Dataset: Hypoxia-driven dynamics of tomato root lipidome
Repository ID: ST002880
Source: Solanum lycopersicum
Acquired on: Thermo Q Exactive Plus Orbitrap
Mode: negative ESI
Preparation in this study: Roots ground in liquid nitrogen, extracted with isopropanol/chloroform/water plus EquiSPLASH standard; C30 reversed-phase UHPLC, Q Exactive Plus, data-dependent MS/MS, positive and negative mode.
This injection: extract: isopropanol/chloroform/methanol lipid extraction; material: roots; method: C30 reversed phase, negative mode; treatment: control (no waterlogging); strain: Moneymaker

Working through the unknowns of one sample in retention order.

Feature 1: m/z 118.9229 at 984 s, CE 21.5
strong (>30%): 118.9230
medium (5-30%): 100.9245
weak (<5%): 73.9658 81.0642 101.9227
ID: Reads as inorganic or metal-containing ion. The spectrum may be mixed.

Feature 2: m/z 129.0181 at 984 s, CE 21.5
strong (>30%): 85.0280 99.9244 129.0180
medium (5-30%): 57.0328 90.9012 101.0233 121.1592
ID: Reads as inorganic or metal-containing ion. A better scan would help confirm this. The spectrum may be mixed.

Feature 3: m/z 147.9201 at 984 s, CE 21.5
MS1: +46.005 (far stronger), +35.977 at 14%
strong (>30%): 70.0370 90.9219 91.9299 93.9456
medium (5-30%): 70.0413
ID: Reads as inorganic or metal-containing ion. A better scan would help confirm this.

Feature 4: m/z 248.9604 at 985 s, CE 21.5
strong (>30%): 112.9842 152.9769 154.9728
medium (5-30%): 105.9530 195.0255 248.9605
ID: Reads as inorganic or metal-containing ion.

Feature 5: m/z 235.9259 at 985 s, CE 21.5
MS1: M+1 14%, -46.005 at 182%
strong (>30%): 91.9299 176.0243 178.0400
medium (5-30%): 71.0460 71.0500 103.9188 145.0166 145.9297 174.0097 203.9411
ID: Reads as inorganic or metal-containing ion.

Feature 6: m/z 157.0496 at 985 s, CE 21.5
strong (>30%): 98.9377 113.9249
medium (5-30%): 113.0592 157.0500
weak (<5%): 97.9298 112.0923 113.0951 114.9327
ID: Reads as inorganic or metal-containing ion. The spectrum may be mixed.

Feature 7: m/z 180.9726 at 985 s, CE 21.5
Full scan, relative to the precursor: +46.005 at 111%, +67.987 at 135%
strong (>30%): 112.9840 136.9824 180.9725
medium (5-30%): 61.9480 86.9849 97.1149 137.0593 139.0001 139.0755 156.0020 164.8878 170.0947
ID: Reads as inorganic or metal-containing ion.

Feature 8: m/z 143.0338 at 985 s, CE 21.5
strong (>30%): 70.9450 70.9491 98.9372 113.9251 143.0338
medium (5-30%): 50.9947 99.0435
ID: Reads as inorganic or metal-containing ion. A better scan would help confirm this. The spectrum may be mixed.
